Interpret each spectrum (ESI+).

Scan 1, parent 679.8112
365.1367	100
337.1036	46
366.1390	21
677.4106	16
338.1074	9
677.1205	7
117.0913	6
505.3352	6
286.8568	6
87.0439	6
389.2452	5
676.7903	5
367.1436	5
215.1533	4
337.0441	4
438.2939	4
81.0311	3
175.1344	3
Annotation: Fragments with one fitting formula: 117.0913 C6H13O2+, 87.0439 C4H7O2+. RT = 10.2 min

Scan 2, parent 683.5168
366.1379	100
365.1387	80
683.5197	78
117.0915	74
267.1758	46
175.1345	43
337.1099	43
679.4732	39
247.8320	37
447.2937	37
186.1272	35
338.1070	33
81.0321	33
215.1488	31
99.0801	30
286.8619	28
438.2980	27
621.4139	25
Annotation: Fragments with one fitting formula: 117.0915 C6H13O2+. RT = 10.2 min

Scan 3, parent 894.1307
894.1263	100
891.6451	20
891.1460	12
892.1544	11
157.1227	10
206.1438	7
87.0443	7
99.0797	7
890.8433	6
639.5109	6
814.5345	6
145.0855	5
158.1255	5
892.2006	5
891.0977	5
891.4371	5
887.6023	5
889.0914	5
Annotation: Fragments with one fitting formula: 157.1227 C9H17O2+, 87.0443 C4H7O2+. RT = 10.1 min

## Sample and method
Organism or sample type: Homo sapiens
Instrument: maXis
Preparation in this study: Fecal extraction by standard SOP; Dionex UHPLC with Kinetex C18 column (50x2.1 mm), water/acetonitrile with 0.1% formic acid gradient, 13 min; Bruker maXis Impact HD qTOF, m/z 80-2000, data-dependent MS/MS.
Material: feces
Dataset: Danone fermentation study
